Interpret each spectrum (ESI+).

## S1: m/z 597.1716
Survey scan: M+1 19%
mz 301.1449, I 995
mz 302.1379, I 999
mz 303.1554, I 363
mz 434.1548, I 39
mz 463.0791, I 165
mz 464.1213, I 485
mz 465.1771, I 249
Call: Best ion formula, uncertain: C27H31O15+. The selected precursor is its M+2 isotope peak. RT 46.6 min. CE 35.

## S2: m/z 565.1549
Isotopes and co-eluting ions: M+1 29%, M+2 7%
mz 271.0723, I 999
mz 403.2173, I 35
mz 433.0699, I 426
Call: Best ion formula, uncertain: C26H29O14+. This scan alone may not settle the call. Much of the strong signal is not assigned to this ion. RT 46.2 min. CE 35.

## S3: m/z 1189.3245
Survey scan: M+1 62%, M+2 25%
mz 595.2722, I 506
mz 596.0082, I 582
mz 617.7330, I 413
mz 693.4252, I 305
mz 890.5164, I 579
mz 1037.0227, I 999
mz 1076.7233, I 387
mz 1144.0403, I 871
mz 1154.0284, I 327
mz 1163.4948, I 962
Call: Best ion formula, uncertain: C54H61O30+. This scan alone may not settle the call. Much of the strong signal is not assigned to this ion. RT 46.4 min. CE 35.

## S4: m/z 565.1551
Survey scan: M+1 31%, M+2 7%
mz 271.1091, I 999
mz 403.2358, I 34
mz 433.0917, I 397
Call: Best ion formula, uncertain: C26H29O14+. This scan alone may not settle the call. RT 46.2 min. CE 35.

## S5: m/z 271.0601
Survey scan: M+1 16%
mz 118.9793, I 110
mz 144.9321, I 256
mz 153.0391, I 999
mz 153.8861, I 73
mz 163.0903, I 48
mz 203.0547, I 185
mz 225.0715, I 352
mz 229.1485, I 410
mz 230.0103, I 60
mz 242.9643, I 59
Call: Best ion formula, uncertain: C15H11O5+. This scan alone may not settle the call. Much of the strong signal is not assigned to this ion. RT 47.8 min. CE 35.

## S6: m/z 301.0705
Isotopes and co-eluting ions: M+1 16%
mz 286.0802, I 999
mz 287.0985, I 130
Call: Ion formula C16H13O6+; adduct and structure open. This scan alone may not settle the call. Much of the strong signal is not assigned to this ion. RT 46.1 min. CE 35.

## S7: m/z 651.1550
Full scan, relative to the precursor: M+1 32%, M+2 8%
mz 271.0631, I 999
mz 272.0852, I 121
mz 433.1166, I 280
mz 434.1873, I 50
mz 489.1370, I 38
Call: Best ion formula, uncertain: C29H31O17+. This scan alone may not settle the call. Much of the strong signal is not assigned to this ion. RT 46.9 min. CE 35.

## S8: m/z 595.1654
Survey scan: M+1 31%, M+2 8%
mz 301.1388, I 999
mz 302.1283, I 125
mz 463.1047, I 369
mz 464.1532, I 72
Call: Best ion formula, uncertain: C27H31O15+. This scan alone may not settle the call. Much of the strong signal is not assigned to this ion. RT 46.4 min. CE 35.

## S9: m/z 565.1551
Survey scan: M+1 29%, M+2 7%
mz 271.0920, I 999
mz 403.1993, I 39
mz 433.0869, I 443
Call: Best ion formula, uncertain: C26H29O14+. This scan alone may not settle the call. Much of the strong signal is not assigned to this ion. RT 46.7 min. CE 35.

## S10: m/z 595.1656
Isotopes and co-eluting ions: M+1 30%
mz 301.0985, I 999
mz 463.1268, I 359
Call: Ion formula C27H31O15+; adduct and structure open. This scan alone may not settle the call. RT 46.8 min. CE 35.

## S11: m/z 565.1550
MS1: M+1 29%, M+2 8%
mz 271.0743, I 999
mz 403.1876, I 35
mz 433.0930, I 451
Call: Ion formula C26H29O14+; adduct and structure open. This scan alone may not settle the call. RT 47.2 min. CE 35.
Peak formulas, by exact mass: 271.0743 = C19H11O2+; 433.0930 = C24H17O8+ (C2H12O6 lost)
Candidates for C26H28O14 [M+H]+, with the chance of each: Apiin, O=c1cc(-c2ccc(O)cc2)oc2cc(OC3OC(CO)C(O)C(O)C3OC3OCC(O)(CO)C3O)cc(O)c12 (0.23); not listed (0.77)

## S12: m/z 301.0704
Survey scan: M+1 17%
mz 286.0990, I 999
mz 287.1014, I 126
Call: Best ion formula, uncertain: C16H13O6+. This scan alone may not settle the call. Much of the strong signal is not assigned to this ion. RT 46.6 min. CE 35.

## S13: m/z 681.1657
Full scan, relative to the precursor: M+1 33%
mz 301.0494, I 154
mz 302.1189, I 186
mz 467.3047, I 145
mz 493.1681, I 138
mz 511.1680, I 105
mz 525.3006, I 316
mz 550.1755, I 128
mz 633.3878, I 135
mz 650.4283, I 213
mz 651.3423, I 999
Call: Best ion formula, uncertain: C30H33O18+. This scan alone may not settle the call. Much of the strong signal is not assigned to this ion. RT 48.9 min. CE 35.

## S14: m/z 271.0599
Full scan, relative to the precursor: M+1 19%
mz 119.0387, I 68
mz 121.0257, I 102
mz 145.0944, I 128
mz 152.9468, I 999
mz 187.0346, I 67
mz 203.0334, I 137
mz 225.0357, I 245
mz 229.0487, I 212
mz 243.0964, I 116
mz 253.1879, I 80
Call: Best ion formula, uncertain: C15H11O5+. Much of the strong signal is not assigned to this ion. RT 47.3 min. CE 35.

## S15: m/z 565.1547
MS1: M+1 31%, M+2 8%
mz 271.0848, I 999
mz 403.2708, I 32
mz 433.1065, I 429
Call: Best ion formula, uncertain: C26H29O14+. This scan alone may not settle the call. Much of the strong signal is not assigned to this ion. RT 47.2 min. CE 35.

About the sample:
Listed for the study as a whole: Petroselinum crispum, blank sample
MS platform: LTQ-FT (Thermo Fisher Scientific)
Sample: organism: Petroselinum crispum; tissue: shoot; treatment: cultivation shelf grown, 15N labeled; cultivar: Paramount
Dataset: LC-MS analysis of parsley
Accession: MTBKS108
